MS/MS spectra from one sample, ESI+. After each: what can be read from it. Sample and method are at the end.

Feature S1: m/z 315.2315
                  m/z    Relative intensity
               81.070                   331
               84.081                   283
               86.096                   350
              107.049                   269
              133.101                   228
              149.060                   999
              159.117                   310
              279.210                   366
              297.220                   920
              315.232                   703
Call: Neutral losses: H2O to 297.220, 2 H2O to 279.210. Low-mass fragments fit 159.117 C12H15+, 133.101 C10H13+, 107.049 C7H7O+, 86.096 C5H12N+, 84.081 C5H10N+, 81.070 C6H9+. Observed at 178 s.

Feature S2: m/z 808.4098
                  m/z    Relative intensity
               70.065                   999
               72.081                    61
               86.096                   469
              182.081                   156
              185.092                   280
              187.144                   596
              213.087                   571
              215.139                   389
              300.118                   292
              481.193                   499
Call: Ion C37H58N7O13+, likely [M+H]+ of C37H57N7O13; structure open. (p = 0.75). Observed at 186 s.
Peak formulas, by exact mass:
70.065 C4H8N+
72.081 C4H10N+
86.096 C5H12N+
182.081 C9H12NO3+
185.092 C8H13N2O3+
187.144 C9H19N2O2+
213.087 C9H13N2O4+
215.139 C10H19N2O3+

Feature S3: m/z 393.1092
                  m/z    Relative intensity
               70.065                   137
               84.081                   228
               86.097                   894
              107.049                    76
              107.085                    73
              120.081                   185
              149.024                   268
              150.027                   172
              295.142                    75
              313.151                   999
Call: Low-mass fragments fit 120.081 C8H10N+, 107.085 C8H11+, 107.049 C7H7O+, 86.097 C5H12N+, 84.081 C5H10N+, 70.065 C4H8N+. Ranked ion formulas (unconfirmed): C16H22N2NaO6S+, score 0.16. Observed at 187 s.

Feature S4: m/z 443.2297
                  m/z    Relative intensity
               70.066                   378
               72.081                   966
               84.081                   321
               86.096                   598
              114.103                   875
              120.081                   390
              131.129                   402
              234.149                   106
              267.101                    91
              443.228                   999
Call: Ion C23H31N4O5+, likely [M+H]+ of C23H30N4O5; structure open. This scan alone may not settle the call. (p = 0.90). Observed at 186 s.
Peak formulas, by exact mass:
70.066 C4H8N+
72.081 C4H10N+
84.081 C5H10N+
86.096 C5H12N+
114.103 C5H12N3+
120.081 C8H10N+
131.129 C5H15N4+
234.149 C14H20NO2+
267.101 C17H15O3+
443.228 C23H31N4O5+ precursor

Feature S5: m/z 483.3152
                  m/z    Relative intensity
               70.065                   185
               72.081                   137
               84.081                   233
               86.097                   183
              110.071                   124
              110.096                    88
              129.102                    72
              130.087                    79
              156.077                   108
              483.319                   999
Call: Low-mass fragments fit 130.087 C6H12NO2+, 129.102 C6H13N2O+, 110.096 C7H12N+, 110.071 C5H8N3+, 86.097 C5H12N+, 84.081 C5H10N+, 72.081 C4H10N+, 70.065 C4H8N+. Observed at 184 s.

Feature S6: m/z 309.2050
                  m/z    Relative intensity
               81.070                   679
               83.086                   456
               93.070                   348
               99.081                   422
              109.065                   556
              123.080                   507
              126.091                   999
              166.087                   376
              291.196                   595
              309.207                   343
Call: Neutral losses: H2O to 291.196. Low-mass fragments fit 123.080 C8H11O+, 109.065 C7H9O+, 99.081 C6H11O+, 93.070 C7H9+, 83.086 C6H11+, 81.070 C6H9+. Observed at 183 s.

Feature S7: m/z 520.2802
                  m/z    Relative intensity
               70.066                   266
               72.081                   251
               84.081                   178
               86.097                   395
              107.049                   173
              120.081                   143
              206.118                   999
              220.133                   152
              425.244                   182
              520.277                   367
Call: Low-mass fragments fit 120.081 C8H10N+, 107.049 C7H7O+, 86.097 C5H12N+, 84.081 C5H10N+, 72.081 C4H10N+, 70.066 C4H8N+. Ranked ion formulas (unconfirmed): C30H38N3O5+, score 0.33. Observed at 182 s.

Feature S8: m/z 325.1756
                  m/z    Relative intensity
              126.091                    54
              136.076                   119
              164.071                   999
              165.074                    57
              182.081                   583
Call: Best ion formula, uncertain: C16H25N2O5+. Another ion of the same compound would help confirm this. (p = 0.54). Observed at 186 s.
Peak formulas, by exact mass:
126.091 C7H12NO+
136.076 C8H10NO+
164.071 C9H10NO2+
182.081 C9H12NO3+
